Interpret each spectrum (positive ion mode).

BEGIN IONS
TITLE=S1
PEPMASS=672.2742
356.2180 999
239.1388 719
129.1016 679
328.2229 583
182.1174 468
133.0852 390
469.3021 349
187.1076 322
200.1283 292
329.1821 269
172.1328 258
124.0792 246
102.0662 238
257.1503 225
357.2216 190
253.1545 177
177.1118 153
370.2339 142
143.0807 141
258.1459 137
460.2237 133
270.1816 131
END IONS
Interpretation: Ion formula probably C39H38N5O6+. Another ion of the same compound would help confirm this. Confidence 0.65. tR 8.9 min.
Fragment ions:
- m/z 200.1283 C10H18NO3+
- m/z 187.1076 C8H15N2O3+
- m/z 182.1174 C10H16NO2+
- m/z 172.1328 C9H18NO2+
- m/z 143.0807 C6H11N2O2+
- m/z 129.1016 C6H13N2O+
- m/z 102.0662 C3H8N3O+

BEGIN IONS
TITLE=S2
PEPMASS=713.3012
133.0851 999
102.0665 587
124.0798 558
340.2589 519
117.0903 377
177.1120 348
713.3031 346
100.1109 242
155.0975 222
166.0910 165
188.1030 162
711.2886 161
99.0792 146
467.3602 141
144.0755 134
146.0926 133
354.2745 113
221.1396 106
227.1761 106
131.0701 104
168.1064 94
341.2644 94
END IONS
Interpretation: Ion formula probably C39H42N6NaO6+. Another ion of the same compound would help confirm this. Confidence 0.85. tR 9.0 min.
Fragment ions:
- m/z 713.3031 C39H42N6NaO6+ (precursor)
- m/z 144.0755 C5H10N3O2+
- m/z 131.0701 C6H11O3+
- m/z 117.0903 C6H13O2+
- m/z 102.0665 C3H8N3O+
- m/z 100.1109 C6H14N+
- m/z 99.0792 C6H11O+

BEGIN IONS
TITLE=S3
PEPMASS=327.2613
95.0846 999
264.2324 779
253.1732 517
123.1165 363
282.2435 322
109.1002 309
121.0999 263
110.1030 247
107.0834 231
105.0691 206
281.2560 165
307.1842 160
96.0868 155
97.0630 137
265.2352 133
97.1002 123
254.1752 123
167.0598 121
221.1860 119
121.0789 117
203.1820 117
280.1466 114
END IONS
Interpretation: Ion formula probably C18H35N2O3+. Confidence 0.60. tR 9.2 min.
Fragment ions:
- m/z 282.2435 C17H32NO2+ (CH3NO lost)
- m/z 281.2560 C17H33N2O+ (CH2O2 lost)
- m/z 264.2324 C17H30NO+ (CH5NO2 lost)
- m/z 221.1860 C10H25N2O3+ (C8H10 lost)
- m/z 123.1165 C9H15+
- m/z 121.0999 C9H13+
- m/z 109.1002 C8H13+
- m/z 107.0834 C8H11+
- m/z 105.0691 C8H9+
- m/z 97.1002 C7H13+
- m/z 97.0630 C6H9O+
- m/z 95.0846 C7H11+
Structure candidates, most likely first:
- 2,3-dimethyl-2-(4-oxobutan-2-yl)dodecanediamide, CC(CC=O)C(C)(C(N)=O)C(C)CCCCCCCCC(N)=O as [M+H]+ 9%
- CC(C)CCC1(CCN2C(=O)CCC2=O)CCOC(C)(C)C1 as [M+NH4]+ 3%
- none of these 88%

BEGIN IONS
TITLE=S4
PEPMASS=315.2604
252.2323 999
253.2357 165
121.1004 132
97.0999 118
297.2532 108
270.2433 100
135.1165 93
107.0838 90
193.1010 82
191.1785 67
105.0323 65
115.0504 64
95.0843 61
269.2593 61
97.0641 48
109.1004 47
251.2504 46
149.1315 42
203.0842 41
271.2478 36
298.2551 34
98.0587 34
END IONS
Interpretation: C17H35N2O3+; most likely C17H34N2O3 as [M+H]+. No structure assigned. Confidence 0.79. tR 9.3 min.
Fragment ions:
- m/z 297.2532 C17H33N2O2+ (H2O lost)
- m/z 270.2433 C16H32NO2+ (CH3NO lost)
- m/z 269.2593 C16H33N2O+ (CH2O2 lost)
- m/z 252.2323 C16H30NO+ (CH5NO2 lost)
- m/z 191.1785 C14H23+ (C3H12N2O3 lost)
- m/z 149.1315 C11H17+ (C6H18N2O3 lost)
- m/z 135.1165 C10H15+ (C7H20N2O3 lost)
- m/z 121.1004 C9H13+ (C8H22N2O3 lost)
- m/z 115.0504 C4H7N2O2+
- m/z 109.1004 C8H13+
- m/z 107.0838 C8H11+
- m/z 105.0323 C7H5O+
- m/z 97.0999 C7H13+
- m/z 97.0641 C6H9O+
- m/z 95.0843 C7H11+

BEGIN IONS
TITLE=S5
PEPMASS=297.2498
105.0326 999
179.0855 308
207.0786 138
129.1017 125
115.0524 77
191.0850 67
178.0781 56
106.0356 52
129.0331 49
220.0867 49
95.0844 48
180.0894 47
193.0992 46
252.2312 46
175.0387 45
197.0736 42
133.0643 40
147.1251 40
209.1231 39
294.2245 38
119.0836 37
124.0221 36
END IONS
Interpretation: Ion formula probably C17H33N2O2+. Another ion of the same compound would help confirm this. Confidence 0.53. tR 9.4 min.
Fragment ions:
- m/z 252.2312 C16H30NO+ (CH3NO lost)
- m/z 133.0643 C9H9O+ (C8H24N2O lost)
- m/z 129.1017 C6H13N2O+ (C11H20O lost)
- m/z 115.0524 C9H7+ (C8H26N2O2 lost)
- m/z 105.0326 C7H5O+ (C10H28N2O lost)
- m/z 95.0844 C7H11+

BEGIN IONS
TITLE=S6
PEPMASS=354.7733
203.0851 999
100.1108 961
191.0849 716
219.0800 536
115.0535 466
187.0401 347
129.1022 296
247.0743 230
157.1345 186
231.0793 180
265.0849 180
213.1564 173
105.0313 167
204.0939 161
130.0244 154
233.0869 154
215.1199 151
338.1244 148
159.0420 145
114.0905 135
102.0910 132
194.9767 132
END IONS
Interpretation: Low-mass fragments fit 100.1108 C6H14N+. No formula scored well. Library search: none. tR 9.4 min.

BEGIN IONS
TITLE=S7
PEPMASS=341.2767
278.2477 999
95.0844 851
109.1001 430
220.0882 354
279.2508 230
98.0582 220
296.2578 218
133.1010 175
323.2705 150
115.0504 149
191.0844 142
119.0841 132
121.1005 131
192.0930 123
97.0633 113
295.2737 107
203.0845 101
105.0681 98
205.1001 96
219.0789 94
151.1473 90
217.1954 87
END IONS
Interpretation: C19H37N2O3+; most likely C19H36N2O3 as [M+H]+. No structure assigned. Confidence 0.84. tR 9.7 min.
Fragment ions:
- m/z 323.2705 C19H35N2O2+ (H2O lost)
- m/z 296.2578 C18H34NO2+ (CH3NO lost)
- m/z 295.2737 C18H35N2O+ (CH2O2 lost)
- m/z 278.2477 C18H32NO+ (CH5NO2 lost)
- m/z 217.1954 C16H25+ (C3H12N2O3 lost)
- m/z 151.1473 C11H19+ (C8H18N2O3 lost)
- m/z 133.1010 C10H13+
- m/z 121.1005 C9H13+
- m/z 119.0841 C9H11+
- m/z 115.0504 C4H7N2O2+
- m/z 109.1001 C8H13+
- m/z 105.0681 C8H9+
- m/z 98.0582 C5H8NO+
- m/z 97.0633 C6H9O+
- m/z 95.0844 C7H11+

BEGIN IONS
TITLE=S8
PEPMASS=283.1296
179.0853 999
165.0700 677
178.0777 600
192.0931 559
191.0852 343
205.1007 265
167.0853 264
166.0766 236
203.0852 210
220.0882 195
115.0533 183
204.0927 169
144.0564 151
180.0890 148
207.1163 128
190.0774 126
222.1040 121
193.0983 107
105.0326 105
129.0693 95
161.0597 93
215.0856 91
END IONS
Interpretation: C18H19O3+; most likely C18H18O3 as [M+H]+. No structure assigned. Confidence 0.82. tR 10.1 min.
Fragment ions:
- m/z 215.0856 C17H11+ (CH8O3 lost)
- m/z 207.1163 C16H15+ (C2H4O3 lost)
- m/z 205.1007 C16H13+ (C2H6O3 lost)
- m/z 203.0852 C16H11+ (C2H8O3 lost)
- m/z 191.0852 C15H11+ (C3H8O3 lost)
- m/z 179.0853 C14H11+ (C4H8O3 lost)
- m/z 167.0853 C13H11+ (C5H8O3 lost)
- m/z 165.0700 C13H9+ (C5H10O3 lost)
- m/z 161.0597 C10H9O2+ (C8H10O lost)
- m/z 129.0693 C10H9+ (C8H10O3 lost)
- m/z 115.0533 C9H7+ (C9H12O3 lost)
- m/z 105.0326 C7H5O+ (C11H14O2 lost)

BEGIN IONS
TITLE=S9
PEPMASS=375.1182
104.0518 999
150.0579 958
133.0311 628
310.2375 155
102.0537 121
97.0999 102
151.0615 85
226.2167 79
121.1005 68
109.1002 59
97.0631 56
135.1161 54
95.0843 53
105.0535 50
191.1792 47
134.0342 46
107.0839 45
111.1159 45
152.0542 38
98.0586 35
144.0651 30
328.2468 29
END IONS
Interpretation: The ion is C21H20NaO5+. Another ion of the same compound would help confirm this. Some main peaks are unassigned, so the spectrum may be mixed. tR 10.4 min.

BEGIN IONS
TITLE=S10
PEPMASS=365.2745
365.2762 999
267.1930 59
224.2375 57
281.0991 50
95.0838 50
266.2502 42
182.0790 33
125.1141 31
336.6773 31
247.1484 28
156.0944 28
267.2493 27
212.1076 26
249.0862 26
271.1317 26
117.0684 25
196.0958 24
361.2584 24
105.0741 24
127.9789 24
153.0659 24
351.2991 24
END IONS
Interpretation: The ion is C19H38N2NaO3+. Another ion of the same compound would help confirm this. tR 10.6 min.

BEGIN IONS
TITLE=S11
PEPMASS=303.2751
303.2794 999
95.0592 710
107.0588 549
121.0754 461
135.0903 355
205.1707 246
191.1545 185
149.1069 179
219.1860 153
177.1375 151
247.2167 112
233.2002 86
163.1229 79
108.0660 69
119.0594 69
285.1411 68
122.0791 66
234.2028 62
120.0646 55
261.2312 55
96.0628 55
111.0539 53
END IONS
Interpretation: Ranked ion formulas (unconfirmed): C20H35N2+ (84% of fragment height). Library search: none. tR 14.4 min.

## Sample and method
Source: Photorhabdus or Xenorhabdus
Instrument: impact
Study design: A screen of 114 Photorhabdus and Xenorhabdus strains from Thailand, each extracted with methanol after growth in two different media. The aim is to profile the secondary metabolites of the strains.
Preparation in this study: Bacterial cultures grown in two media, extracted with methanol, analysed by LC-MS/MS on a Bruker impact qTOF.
Sample metadata: method: Bruker impact qTOF LC-MS/MS; extract: methanol; material: bacterial culture extract
Dataset: PhotoXeno Thai screen
